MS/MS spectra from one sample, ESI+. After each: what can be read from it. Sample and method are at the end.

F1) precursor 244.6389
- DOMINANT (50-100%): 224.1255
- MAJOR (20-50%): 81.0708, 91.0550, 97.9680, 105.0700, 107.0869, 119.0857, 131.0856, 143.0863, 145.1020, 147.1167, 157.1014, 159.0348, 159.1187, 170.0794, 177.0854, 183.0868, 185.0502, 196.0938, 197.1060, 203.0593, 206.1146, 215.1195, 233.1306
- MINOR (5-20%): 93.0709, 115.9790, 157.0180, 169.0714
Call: No annotation. Eluted at 5.7 min.

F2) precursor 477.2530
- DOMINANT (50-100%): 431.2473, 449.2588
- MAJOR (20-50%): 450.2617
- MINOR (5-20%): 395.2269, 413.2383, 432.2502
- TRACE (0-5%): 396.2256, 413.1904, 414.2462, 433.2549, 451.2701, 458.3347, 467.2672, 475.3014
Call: Mass differences fit CO to 449.2588, CH2O2 to 431.2473, CH2O2 + H2O to 413.2383. Eluted at 5.8 min.

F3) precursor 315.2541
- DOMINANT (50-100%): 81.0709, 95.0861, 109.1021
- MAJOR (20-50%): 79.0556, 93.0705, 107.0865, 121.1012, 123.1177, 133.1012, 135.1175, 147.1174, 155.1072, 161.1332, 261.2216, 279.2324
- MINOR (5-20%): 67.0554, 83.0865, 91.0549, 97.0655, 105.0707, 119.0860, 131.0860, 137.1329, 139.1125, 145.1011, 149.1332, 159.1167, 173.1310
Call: Ion C18H35O4+, likely [M+H]+ of C18H34O4; structure open. Estimated probability 0.90. Eluted at 6.0 min.
Annotated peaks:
  279.2324 = C18H31O2+ (loss of 2 H2O)
  261.2216 = C18H29O+ (loss of 3 H2O)
  161.1332 = C12H17+ (loss of C6H18O4)
  159.1167 = C12H15+ (loss of C6H20O4)
  155.1072 = C9H15O2+ (loss of C9H20O2)
  149.1332 = C11H17+ (loss of C7H18O4)
  147.1174 = C11H15+ (loss of C7H20O4)
  145.1011 = C11H13+ (loss of C7H22O4)
  139.1125 = C9H15O+ (loss of C9H20O3)
  137.1329 = C10H17+ (loss of C8H18O4)
  135.1175 = C10H15+ (loss of C8H20O4)
  133.1012 = C10H13+ (loss of C8H22O4)
  131.0860 = C10H11+ (loss of C8H24O4)
  123.1177 = C9H15+ (loss of C9H20O4)
  121.1012 = C9H13+ (loss of C9H22O4)
  119.0860 = C9H11+ (loss of C9H24O4)
  109.1021 = C8H13+
  107.0865 = C8H11+
  105.0707 = C8H9+
  97.0655 = C6H9O+
  95.0861 = C7H11+
  93.0705 = C7H9+
  91.0549 = C7H7+
  83.0865 = C6H11+
  81.0709 = C6H9+
  67.0554 = C5H7+
Structure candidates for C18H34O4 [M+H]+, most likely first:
  11% 18-hydroxy-(9,10)-epoxy-octadecanoate, O=C(O)CCCCCCCC1OC1CCCCCCCCO
  89% other

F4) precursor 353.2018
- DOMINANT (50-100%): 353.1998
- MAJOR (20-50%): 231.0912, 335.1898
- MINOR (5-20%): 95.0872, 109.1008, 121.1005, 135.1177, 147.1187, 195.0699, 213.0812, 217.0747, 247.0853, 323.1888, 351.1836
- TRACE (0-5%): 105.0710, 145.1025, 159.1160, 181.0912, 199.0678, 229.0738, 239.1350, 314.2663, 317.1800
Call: Tentative formulas, best first: C17H29N4O2S+, score 0.08. By mass alone: 135.1177 C10H15+, 109.1008 C8H13+. Eluted at 6.0 min.

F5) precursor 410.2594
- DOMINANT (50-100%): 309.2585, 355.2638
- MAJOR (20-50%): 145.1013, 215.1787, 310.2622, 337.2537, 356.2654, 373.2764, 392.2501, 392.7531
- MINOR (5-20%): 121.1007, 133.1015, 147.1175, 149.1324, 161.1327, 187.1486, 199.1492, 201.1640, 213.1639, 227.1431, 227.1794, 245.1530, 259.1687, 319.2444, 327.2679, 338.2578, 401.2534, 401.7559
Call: Tentative formulas, best first: C25H33FN3O+, score 0.54. The first would be C25H32FN3O as [M+H]+. If C25H33FN3O+: peaks explained: 392.2501 C25H31FN3+, 337.2537 C24H33O+, 309.2585 C23H33+, 227.1794 C17H23+, 227.1431 C16H19O+, 213.1639 C16H21+, 201.1640 C15H21+, 187.1486 C14H19+, 161.1327 C12H17+, 149.1324 C11H17+, 145.1013 C11H13+, 133.1015 C10H13+, 121.1007 C9H13+. Mass differences fit H2O to 392.2501. Eluted at 6.1 min.

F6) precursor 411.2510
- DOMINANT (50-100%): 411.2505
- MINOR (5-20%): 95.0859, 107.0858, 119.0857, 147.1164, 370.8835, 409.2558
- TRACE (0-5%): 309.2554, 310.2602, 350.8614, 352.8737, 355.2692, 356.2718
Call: Ion formula probably C24H36NaO4+. A better scan would help confirm this. Estimated probability 0.70. Eluted at 6.3 min.
Annotated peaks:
  411.2505 = precursor
  147.1164 = C11H15+
  119.0857 = C9H11+
  107.0858 = C8H11+
  95.0859 = C7H11+

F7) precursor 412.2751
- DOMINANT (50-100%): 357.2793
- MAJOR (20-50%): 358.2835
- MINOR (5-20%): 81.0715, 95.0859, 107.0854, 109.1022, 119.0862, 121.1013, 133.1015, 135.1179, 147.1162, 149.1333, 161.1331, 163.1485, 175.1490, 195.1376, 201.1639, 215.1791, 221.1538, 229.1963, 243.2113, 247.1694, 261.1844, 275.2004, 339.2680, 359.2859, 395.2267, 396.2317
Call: By mass alone: 163.1485 C12H19+, 161.1331 C12H17+, 149.1333 C11H17+, 135.1179 C10H15+, 133.1015 C10H13+, 121.1013 C9H13+, 119.0862 C9H11+, 109.1022 C8H13+, 107.0854 C8H11+, 95.0859 C7H11+. Eluted at 6.4 min.

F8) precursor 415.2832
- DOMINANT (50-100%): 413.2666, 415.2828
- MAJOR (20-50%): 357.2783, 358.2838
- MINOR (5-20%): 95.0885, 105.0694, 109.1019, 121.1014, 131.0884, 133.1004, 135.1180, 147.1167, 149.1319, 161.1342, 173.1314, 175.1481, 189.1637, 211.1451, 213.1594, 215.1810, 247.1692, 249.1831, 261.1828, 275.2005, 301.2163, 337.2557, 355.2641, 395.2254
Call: Ion formula C24H40NaO4+; adduct and structure open. Eluted at 6.5 min.

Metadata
Species: Mus musculus
MS platform: maXis
Preparation in this study: C18 reversed-phase UHPLC, Bruker maXis Impact QTOF, positive polarity LC-MS/MS.
Run details: method: C18 reversed-phase UHPLC, positive mode, maXis Impact
Project: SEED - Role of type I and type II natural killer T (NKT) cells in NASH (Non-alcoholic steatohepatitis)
